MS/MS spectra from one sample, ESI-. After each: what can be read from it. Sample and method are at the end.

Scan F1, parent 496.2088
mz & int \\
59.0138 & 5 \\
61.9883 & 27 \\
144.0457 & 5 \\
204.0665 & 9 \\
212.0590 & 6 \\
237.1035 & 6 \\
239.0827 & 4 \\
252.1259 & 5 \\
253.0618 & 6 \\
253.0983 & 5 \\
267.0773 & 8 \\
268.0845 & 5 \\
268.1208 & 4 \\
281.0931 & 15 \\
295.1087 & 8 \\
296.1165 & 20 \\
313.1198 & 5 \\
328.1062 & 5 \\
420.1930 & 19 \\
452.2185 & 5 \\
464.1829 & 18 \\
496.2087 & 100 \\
Best ion formula, uncertain: C26H30N3O7-. Confidence 0.56. Energy setting: 27.5.
Assigned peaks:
- 496.2087 C26H30N3O7- (precursor)
- 464.1829 C25H26N3O6-
- 452.2185 C25H30N3O5-
- 420.1930 C24H26N3O4-
- 328.1062 C17H16N2O5-•
- 313.1198 C17H17N2O4-
- 296.1165 C17H16N2O3-•
- 295.1087 C17H15N2O3-
- 281.0931 C16H13N2O3-
- 267.0773 C15H11N2O3-
- 253.0983 C15H13N2O2-
- 253.0618 C14H9N2O3-
- 239.0827 C14H11N2O2-
- 237.1035 C15H13N2O-
- 212.0590 C12H8N2O2-•
- 204.0665 C11H10NO3-
- 144.0457 C9H6NO-
- 59.0138 C2H3O2-

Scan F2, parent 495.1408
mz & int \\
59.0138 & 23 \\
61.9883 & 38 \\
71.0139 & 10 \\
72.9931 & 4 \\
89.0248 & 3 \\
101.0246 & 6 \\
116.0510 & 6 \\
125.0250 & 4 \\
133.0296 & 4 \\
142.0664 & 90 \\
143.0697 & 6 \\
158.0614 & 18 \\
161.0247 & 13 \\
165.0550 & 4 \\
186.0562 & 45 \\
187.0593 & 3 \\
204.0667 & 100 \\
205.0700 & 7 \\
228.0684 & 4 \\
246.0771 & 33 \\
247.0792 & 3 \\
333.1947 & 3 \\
By mass alone: 142.0664 C10H8N-, 116.0510 C8H6N-, 101.0246 C4H5O3-, 71.0139 C3H3O2-, 59.0138 C2H3O2-. Formula: undetermined. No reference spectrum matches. Energy setting: 27.5.

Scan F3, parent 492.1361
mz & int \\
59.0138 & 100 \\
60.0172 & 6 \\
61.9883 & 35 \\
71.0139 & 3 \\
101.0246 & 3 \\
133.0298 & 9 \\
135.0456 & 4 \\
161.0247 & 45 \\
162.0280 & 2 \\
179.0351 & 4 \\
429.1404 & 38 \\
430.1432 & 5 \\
Formula candidates: C19H26NO14- 0.70. If C19H26NO14-: fragments: 161.0247 C9H5O3-, 133.0298 C8H5O2-, 59.0138 C2H3O2-. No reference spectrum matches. Energy setting: 27.5.

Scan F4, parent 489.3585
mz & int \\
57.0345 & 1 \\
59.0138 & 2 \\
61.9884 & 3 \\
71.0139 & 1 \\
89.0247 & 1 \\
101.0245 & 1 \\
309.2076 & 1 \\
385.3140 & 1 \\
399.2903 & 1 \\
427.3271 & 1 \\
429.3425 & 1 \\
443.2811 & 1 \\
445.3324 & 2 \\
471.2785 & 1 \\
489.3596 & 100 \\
By mass alone: 101.0245 C4H5O3-, 89.0247 C3H5O3-, 71.0139 C3H3O2-, 59.0138 C2H3O2-, 57.0345 C3H5O-. Often a marker: 89.0247 (lactate); isomers are possible. Formula: undetermined. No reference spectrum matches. Energy setting: 27.5.

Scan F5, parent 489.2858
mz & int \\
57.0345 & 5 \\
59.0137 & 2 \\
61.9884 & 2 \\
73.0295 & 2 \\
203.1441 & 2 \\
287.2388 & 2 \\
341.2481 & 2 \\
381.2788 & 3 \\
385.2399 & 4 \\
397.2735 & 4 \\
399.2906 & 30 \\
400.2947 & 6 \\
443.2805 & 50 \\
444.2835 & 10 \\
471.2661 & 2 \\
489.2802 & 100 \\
Losses from the precursor: CH2O2 to 443.2805. By mass alone: 57.0345 C3H5O-. Formula: undetermined. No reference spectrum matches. Energy setting: 27.5.

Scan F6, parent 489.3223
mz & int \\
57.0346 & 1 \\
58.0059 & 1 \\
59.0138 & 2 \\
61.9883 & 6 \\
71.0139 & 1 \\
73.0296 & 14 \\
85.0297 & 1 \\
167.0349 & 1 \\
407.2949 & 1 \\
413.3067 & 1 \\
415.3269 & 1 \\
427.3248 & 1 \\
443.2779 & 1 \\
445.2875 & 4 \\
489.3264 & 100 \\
By mass alone: 85.0297 C4H5O2-, 73.0296 C3H5O2-, 71.0139 C3H3O2-, 59.0138 C2H3O2-, 57.0346 C3H5O-. Formula: undetermined. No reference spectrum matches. Energy setting: 27.5.

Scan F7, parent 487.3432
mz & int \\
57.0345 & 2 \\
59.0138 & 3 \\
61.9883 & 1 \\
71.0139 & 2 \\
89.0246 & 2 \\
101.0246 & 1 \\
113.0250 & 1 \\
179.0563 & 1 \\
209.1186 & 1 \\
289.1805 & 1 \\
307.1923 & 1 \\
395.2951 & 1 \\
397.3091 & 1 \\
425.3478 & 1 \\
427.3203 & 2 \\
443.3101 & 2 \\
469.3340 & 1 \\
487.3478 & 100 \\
Losses from the precursor: H2O to 469.3340. Formula candidates: C30H47O5- 0.85. If C30H47O5-: peaks explained: 469.3340 C30H45O4-, 395.2951 C27H39O2-, 307.1923 C18H27O4-, 289.1805 C18H25O3-, 209.1186 C12H17O3-, 113.0250 C5H5O3-, 101.0246 C4H5O3-, 89.0246 C3H5O3-, 71.0139 C3H3O2-, 59.0138 C2H3O2-, 57.0345 C3H5O-. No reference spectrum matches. Energy setting: 27.5.

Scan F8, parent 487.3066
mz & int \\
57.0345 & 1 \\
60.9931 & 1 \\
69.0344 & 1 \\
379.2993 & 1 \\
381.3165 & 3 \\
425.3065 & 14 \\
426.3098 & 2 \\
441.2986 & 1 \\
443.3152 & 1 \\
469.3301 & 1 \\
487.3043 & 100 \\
Formula candidates: C29H43O6- 0.82. If C29H43O6-: fragments: 425.3065 C28H41O3-, 381.3165 C27H41O-, 69.0344 C4H5O-, 60.9931 CHO3-, 57.0345 C3H5O-. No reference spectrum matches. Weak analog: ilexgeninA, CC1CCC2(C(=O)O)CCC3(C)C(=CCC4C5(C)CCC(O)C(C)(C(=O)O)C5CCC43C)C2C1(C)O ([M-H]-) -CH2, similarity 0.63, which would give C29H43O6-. Energy setting: 27.5.

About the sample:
Organism listed for the study: Ziziphus jujuba
Acquired on: Q Exactive
Data set: Reference metabolome of Ziziphus jujuba, several tissues, redundant spectra removed
